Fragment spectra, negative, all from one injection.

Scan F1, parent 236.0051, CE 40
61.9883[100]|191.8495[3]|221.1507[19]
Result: Ion formula probably C6H6NO9-. (p = 0.58) The spectrum may be mixed. Eluted at 489 s.

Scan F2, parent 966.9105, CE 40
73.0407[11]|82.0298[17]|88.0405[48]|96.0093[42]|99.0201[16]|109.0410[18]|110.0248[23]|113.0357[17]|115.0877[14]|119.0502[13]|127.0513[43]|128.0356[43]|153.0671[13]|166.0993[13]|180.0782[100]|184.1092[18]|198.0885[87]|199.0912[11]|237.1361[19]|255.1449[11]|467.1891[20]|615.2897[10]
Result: No formula scored well. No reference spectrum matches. The spectrum may be mixed. Eluted at 491 s.

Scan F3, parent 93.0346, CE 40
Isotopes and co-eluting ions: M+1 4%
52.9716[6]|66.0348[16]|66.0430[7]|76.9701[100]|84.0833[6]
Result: Ion formula probably C6H5O-. Much of the strong signal is not assigned to this ion. Eluted at 492 s.

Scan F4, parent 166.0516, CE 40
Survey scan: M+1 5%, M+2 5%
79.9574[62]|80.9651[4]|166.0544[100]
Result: Ion C5H12NO3S-, likely [M-H]- of C5H13NO3S; structure open. (p = 0.82). Eluted at 492 s.
Peaks:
80.9651 HO3S- (loss of C5H11N)
166.0544 precursor
Structure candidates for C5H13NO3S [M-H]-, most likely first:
5-aminopentane-1-sulfonic acid, NCCCCCS(=O)(=O)O (0.04)
2-(propylamino)ethanesulfonic acid, CCCNCCS(=O)(=O)O (0.04)
2-methyl-1-(methylamino)propane-1-sulfonic acid, CNC(C(C)C)S(=O)(=O)O (0.04)
3-amino-2-methylbutane-2-sulfonic acid, CC(N)C(C)(C)S(=O)(=O)O (0.04)
none of these (0.84)

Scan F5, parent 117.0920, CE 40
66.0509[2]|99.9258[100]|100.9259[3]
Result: Ion formula probably C6H13O2-. The spectrum may be mixed. Eluted at 493 s.

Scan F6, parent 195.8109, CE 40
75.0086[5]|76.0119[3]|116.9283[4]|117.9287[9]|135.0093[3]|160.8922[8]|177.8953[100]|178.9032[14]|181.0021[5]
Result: Reads as inorganic or metal-containing ion. (p = 0.80) The spectrum may be mixed. Eluted at 495 s.

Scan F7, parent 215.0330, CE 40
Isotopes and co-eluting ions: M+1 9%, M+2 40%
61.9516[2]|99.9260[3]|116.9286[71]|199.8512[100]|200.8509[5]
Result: Reads as inorganic or metal-containing ion. (p = 0.65). Eluted at 495 s.

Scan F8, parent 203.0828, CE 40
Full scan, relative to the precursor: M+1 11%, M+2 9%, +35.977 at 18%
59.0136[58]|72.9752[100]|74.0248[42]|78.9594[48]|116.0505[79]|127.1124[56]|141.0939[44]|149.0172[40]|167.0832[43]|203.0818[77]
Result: Ion formula probably C11H11N2O2-. Eluted at 495 s.

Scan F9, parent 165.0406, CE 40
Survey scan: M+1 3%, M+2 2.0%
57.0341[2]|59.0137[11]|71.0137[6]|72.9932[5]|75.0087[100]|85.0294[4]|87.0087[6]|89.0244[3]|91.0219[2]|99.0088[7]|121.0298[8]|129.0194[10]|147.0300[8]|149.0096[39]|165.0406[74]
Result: Ion C5H9O6-, likely [M-H]- of C5H10O6; structure open. (p = 0.88). Eluted at 495 s.
Peaks:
59.0137 C2H3O2- (loss of C3H6O4)
71.0137 C3H3O2- (loss of C2H6O4)
72.9932 C2HO3- (loss of C3H8O3)
75.0087 C2H3O3- (loss of C3H6O3)
85.0294 C4H5O2- (loss of CH4O4)
87.0087 C3H3O3- (loss of C2H6O3)
99.0088 C4H3O3- (loss of CH6O3)
129.0194 C5H5O4- (loss of 2 H2O)
147.0300 C5H7O5- (loss of H2O)
149.0096 C4H5O6- (loss of CH4)
165.0406 precursor
Structure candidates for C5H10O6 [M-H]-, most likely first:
Xylonic acid, O=C(O)C(O)C(O)C(O)CO (0.58)
none of these (0.42)

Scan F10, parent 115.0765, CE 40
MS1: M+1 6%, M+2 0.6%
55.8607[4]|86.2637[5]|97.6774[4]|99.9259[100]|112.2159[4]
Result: Ion formula C6H11O2-; adduct and structure open. May be an in-source fragment. Much of the strong signal is not assigned to this ion. Eluted at 496 s.

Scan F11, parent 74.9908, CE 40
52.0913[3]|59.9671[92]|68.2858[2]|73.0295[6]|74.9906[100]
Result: Ion C2H3OS-, likely [M-H]- of C2H4OS; structure open. (p = 0.88) The spectrum may be mixed. Eluted at 497 s.
Structure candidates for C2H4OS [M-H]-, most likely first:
Thioacetic acid, CC(=O)S (0.43)
none of these (0.57)

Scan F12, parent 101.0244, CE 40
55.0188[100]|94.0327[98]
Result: Ion formula C4H5O3-; adduct and structure open. A better scan would help confirm this. (p = 0.98) The spectrum may be mixed. Eluted at 498 s.
Peaks:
55.0188 C3H3O- (loss of CH2O2)

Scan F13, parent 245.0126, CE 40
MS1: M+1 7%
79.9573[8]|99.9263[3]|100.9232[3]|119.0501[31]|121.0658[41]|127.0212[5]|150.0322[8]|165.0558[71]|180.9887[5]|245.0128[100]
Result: Likely 3-(3-Hydroxyphenyl)propionic acid sulfate, O=C(O)CCc1cccc(OS(=O)(=O)O)c1 (C9H10O6S, [M-H]-). (p = 0.81). Eluted at 499 s.
Peaks:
119.0501 C8H7O- (loss of CH2O5S)
121.0658 C8H9O- (loss of CO5S)
150.0322 C8H6O3-•
165.0558 C9H9O3- from *Oc1cccc(CCC(=O)O)c1
245.0128 precursor
Structure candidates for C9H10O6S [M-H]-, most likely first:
3-(3-Hydroxyphenyl)propionic acid sulfate, O=C(O)CCc1cccc(OS(=O)(=O)O)c1 (0.81)
none of these (0.19)

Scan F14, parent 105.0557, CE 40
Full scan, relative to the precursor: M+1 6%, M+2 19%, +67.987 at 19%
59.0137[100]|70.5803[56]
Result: Ion C4H9O3-, likely [M-H]- of C4H10O3; structure open. A better scan would help confirm this. (p = 0.78). Eluted at 499 s.
Peaks:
59.0137 C2H3O2- (loss of C2H6O)
Structure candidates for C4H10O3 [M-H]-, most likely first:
1-Deoxy-threitol, CC(O)C(O)CO (0.31)
Diethylene glycol, OCCOCCO (0.05)
3-hydroperoxybutan-2-ol, CC(O)C(C)OO (0.03)
none of these (0.61)

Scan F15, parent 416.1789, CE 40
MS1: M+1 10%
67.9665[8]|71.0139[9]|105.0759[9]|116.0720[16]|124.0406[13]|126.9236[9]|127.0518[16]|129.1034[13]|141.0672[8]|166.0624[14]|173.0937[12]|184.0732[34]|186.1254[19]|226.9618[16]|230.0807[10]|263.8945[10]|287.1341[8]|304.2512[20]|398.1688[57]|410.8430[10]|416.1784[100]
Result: Ion C16H26N5O8-, likely [M-H]- of C16H27N5O8; structure open. Class: Polypeptides. A better scan would help confirm this. (p = 0.93). Eluted at 500 s.
Peaks:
71.0139 C3H3O2-
116.0720 C5H10NO2-
124.0406 C6H6NO2-
127.0518 C5H7N2O2-
129.1034 C6H13N2O-
141.0672 C6H9N2O2-
166.0624 C7H8N3O2-
173.0937 C7H13N2O3-
184.0732 C7H10N3O3-
186.1254 C8H16N3O2-
398.1688 C16H24N5O7- (loss of H2O)
416.1784 precursor
Structure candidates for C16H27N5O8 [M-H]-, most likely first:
CC(C)C(NC(=O)CNC(=O)CNC(=O)CNC(=O)C(N)CCC(=O)O)C(=O)O (in silico) (0.13)
none of these (0.87)

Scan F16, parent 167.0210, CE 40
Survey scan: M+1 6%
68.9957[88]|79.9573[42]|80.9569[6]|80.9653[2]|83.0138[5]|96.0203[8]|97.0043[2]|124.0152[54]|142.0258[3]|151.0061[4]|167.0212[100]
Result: Ion formula C5H3N4O3-; adduct and structure open. Eluted at 501 s.

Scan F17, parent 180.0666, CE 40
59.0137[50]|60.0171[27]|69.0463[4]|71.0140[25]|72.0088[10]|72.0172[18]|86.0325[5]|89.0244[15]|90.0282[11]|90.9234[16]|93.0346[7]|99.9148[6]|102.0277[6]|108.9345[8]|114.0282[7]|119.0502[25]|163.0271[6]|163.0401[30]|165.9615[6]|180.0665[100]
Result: Mass differences fit NH3 to 163.0401. No formula scored well. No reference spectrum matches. The spectrum may be mixed. Eluted at 501 s.

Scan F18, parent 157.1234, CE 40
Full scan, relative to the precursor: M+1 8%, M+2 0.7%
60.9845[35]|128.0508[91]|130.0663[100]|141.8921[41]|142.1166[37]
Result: Ion formula probably C9H17O2-. Much of the strong signal is not assigned to this ion. Eluted at 502 s.

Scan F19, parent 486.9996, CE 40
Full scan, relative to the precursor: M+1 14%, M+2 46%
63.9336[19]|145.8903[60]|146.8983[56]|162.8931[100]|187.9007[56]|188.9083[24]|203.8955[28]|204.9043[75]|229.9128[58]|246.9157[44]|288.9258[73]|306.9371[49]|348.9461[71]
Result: Reads as inorganic or metal-containing ion. (p = 0.80). Eluted at 503 s.

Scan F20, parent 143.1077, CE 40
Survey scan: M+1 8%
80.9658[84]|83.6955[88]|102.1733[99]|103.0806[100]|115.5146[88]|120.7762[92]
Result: Ion formula C8H15O2-; adduct and structure open. A better scan would help confirm this. Much of the strong signal is not assigned to this ion. Eluted at 503 s.

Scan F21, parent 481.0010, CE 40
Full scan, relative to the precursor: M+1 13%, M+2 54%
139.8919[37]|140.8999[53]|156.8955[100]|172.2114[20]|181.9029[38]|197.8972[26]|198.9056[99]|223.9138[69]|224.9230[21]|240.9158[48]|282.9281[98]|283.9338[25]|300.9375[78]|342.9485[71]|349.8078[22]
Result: Reads as inorganic or metal-containing ion. (p = 0.65). Eluted at 506 s.

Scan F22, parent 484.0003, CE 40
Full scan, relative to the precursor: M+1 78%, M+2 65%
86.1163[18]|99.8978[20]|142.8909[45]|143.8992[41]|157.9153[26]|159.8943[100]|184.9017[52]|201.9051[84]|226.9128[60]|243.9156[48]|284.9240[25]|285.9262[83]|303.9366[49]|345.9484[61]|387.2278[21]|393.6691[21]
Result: Reads as inorganic or metal-containing ion. (p = 0.65). Eluted at 507 s.

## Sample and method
Instrument: Thermo Q Exactive HF-X Orbitrap
Method: negative ion data-dependent MS/MS
Run type: pooled QC
Sample metadata: chromatography: HILIC; SeQuant ZIC- pHILIC (150 x 2.1mm,5um); material: Blood (serum)
Study: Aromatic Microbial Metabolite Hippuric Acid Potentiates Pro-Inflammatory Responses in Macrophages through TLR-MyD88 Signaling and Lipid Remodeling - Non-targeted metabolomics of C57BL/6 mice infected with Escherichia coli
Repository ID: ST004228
